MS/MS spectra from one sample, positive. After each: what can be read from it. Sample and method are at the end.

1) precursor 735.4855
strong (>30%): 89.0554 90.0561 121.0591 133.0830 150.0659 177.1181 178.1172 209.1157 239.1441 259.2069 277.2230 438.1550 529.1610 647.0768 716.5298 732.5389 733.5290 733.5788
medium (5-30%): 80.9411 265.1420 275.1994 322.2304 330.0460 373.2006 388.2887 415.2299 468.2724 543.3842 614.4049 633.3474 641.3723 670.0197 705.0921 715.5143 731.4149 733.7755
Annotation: Best ion formula, uncertain: C38H71O13+. A better scan would help confirm this. Some main peaks are unassigned, so the spectrum may be mixed. RT 503 s.

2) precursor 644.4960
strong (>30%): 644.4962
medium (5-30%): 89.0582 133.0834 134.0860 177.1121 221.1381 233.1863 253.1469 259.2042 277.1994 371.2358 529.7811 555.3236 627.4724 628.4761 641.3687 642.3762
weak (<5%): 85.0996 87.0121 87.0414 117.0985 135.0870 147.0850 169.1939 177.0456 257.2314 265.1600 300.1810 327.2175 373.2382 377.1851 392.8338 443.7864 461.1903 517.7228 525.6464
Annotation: Best ion formula, uncertain: C32H70NO11+. A better scan would help confirm this. RT 503 s.

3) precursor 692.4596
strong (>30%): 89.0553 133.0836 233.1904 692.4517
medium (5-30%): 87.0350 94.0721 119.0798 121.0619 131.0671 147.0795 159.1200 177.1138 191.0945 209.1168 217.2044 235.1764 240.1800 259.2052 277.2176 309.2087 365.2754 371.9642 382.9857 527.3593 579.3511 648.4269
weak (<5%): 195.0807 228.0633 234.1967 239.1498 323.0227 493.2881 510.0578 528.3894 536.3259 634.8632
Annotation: Best ion formula, uncertain: C36H67O12+. What was isolated is the M+1 isotope of that ion. RT 495 s.

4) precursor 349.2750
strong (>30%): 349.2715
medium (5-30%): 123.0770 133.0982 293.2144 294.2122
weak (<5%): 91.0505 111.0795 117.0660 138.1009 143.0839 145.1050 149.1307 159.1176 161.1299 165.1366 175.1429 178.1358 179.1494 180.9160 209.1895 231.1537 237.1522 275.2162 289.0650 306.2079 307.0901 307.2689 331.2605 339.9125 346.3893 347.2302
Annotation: Best ion formula, uncertain: C22H37O3+. A better scan would help confirm this. RT 499 s.

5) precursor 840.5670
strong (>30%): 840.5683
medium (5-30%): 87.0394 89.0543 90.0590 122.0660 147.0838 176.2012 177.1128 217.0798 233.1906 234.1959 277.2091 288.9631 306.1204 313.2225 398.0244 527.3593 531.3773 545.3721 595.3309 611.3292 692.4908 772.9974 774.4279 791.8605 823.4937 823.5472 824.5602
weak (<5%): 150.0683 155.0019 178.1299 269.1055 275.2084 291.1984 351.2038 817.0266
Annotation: Best ion formula, uncertain: C42H82NO15+. A better scan would help confirm this. RT 495 s.

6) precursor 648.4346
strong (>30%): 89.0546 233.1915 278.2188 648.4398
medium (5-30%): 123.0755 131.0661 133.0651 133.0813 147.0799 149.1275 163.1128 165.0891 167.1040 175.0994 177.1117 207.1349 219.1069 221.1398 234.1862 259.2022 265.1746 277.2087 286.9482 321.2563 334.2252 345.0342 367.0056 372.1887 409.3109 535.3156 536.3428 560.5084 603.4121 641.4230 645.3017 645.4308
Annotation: Best ion formula, uncertain: C34H63O11+. What was isolated is the M+1 isotope of that ion. RT 498 s.

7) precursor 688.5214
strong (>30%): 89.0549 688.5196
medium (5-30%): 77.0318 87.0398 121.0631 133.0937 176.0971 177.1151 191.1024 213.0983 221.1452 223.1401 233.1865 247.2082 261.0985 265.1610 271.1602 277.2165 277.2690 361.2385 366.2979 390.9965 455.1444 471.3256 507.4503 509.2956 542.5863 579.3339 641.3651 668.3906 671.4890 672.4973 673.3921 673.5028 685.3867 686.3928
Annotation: Best ion formula, uncertain: C34H74NO12+. A better scan would help confirm this. RT 503 s.

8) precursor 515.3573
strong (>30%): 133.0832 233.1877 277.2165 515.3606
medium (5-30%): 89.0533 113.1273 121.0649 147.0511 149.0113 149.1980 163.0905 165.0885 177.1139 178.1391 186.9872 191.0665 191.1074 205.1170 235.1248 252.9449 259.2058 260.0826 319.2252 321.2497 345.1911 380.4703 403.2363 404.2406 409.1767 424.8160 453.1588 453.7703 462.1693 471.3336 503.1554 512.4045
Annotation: Best ion formula, uncertain: C28H51O8+. A better scan would help confirm this. RT 502 s.

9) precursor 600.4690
strong (>30%): 89.0561 583.4436 [C30H63O10+ (loss of NH3)] 584.4401 [C29H62NO10+ (loss of CH4)] 600.4664 [precursor]
medium (5-30%): 87.0389 107.0718 113.1273 115.0475 127.1494 133.0827 134.0882 147.0786 [C10H11O+] 175.1018 177.1121 [C8H17O4+] 191.0357 213.2206 [C14H29O+] 221.1270 233.1874 [C16H25O+] 239.1398 277.2173 [C18H29O2+] 278.2173 283.1531 [C15H23O5+] 283.1807 297.1599 301.2736 [C18H37O3+] 321.2384 [C20H33O3+] 434.8026 437.6655 462.2376 492.2953 493.3194 553.3095 555.8170 597.3433 598.3514 598.4156
Annotation: Best ion formula, uncertain: C30H66NO10+. RT 505 s.

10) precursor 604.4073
strong (>30%): 604.4059 [precursor]
medium (5-30%): 89.0556 121.0617 133.0812 177.1104 [C8H17O4+] 233.1883 [C16H25O+] 277.2166 321.2408 [C20H33O3+]
weak (<5%): 87.0386 147.0803 [C10H11O+] 149.0923 165.0908 [C10H13O2+] 178.1195 209.1163 [C12H17O3+] 211.1331 [C12H19O3+] 221.1391 [C10H21O5+] 234.1891 253.1427 [C14H21O4+] 255.1544 259.1984 278.2169 297.1761 303.2327 309.2102 [C15H33O4S+] 317.6948 359.2238 397.2438 [C18H37O9+] 403.2381 474.0638 491.2856 559.3808 560.3853 582.9922 587.3774 [C28H59O10S+ (loss of NH3)] 601.3630 601.8622
Annotation: Best ion formula, uncertain: C28H62NO10S+. This spectrum alone may not be enough to confirm it. RT 498 s.
Chance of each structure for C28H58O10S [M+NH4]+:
42% CCCCCCCCCCCCCCCCOCCOCCOCCOCCOCCOCCOS(=O)(=O)O
58% something else

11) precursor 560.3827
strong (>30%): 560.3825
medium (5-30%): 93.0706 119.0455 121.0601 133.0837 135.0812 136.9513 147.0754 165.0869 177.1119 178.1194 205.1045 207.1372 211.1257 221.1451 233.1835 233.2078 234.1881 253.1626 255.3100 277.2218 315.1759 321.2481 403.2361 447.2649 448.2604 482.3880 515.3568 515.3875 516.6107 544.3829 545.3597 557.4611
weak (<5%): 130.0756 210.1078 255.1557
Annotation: Best ion formula, uncertain: C29H54NO9+. A better scan would help confirm this. RT 501 s.

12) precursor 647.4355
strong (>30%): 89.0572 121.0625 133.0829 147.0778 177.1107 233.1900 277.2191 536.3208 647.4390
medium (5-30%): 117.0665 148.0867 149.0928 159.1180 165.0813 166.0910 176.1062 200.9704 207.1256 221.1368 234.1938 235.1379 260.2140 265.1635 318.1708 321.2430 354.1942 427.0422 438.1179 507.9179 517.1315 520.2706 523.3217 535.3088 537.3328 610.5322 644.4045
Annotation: Best ion formula, uncertain: C34H63O11+. A better scan would help confirm this. Some main peaks are unassigned, so the spectrum may be mixed. RT 500 s.

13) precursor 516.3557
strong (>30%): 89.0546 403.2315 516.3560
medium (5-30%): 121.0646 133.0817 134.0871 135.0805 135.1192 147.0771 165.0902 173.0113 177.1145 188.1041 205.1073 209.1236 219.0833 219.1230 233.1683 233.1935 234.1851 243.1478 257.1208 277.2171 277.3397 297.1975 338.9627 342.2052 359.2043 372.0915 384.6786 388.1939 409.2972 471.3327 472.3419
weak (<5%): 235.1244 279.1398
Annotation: Best ion formula, uncertain: C28H51O8+. What was isolated is the M+1 isotope of that ion. RT 504 s.

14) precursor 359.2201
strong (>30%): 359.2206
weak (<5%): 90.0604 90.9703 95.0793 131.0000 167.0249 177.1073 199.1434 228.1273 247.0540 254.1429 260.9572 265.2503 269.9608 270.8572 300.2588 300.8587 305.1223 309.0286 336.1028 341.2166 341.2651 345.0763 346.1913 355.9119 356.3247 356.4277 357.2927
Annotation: Best ion formula, uncertain: C20H32NaO4+. A better scan would help confirm this. RT 499 s.

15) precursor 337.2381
strong (>30%): 291.1941 [C18H27O3+ (loss of C2H6O)]
medium (5-30%): 97.0983 135.0789 [C9H11O+] 161.0921 217.1409 [C11H21O4+] 223.1371 273.1855 [C18H25O2+ (loss of C2H8O2)] 292.2003 319.2226 [C20H31O3+ (loss of H2O)] 320.2318 337.2341 [precursor]
weak (<5%): 91.0528 97.0223 130.0763 159.1127 171.1344 199.1278 200.1205 224.1358 225.1374 231.1119 251.1759 255.1649 262.9489 263.2013 269.1754 271.2116 291.1481 291.7114 291.9176
Annotation: Ion C20H33O4+, likely [M+H]+ of C20H32O4; structure open. RT 499 s.

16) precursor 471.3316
strong (>30%): 133.0862 359.2065 [C18H31O7+] 471.3312 [precursor]
medium (5-30%): 80.0484 80.9433 89.0555 93.0666 107.0816 111.0686 121.0578 122.0637 150.0668 151.0918 165.0884 177.1128 189.1678 191.1014 199.1212 221.9177 227.1233 233.1924 270.9850 277.2191 284.9592 288.1579 320.9422 350.0298 359.1617 371.2328 408.7554 421.0122 434.2621 434.7619 461.7651 464.8061 465.8145
Annotation: Best ion formula, uncertain: C26H47O7+. RT 502 s.
Chance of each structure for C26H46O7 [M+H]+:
15% CCCCCCCCc1ccc(OCCOCCOCCOCCOCCOCCO)cc1
8% CC(C)(C)CC(C)(C)c1ccc(OCCOCCOCCOCCOCCOCCO)cc1
6% CCCCCCCCOCCOCCOCCOCCOCCOCCOc1ccccc1
4% CC(C)(C)c1ccc(CCCCOCCOCCOCCOCCOCCOCCO)cc1
67% something else

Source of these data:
Species: Citrus sinensis
Mass spectrometer: maXis 4G
This injection: material: leaf; extract: ethanol (100%)
Data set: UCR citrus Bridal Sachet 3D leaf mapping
Tags: citrus, orange, HLB, greening, leaf
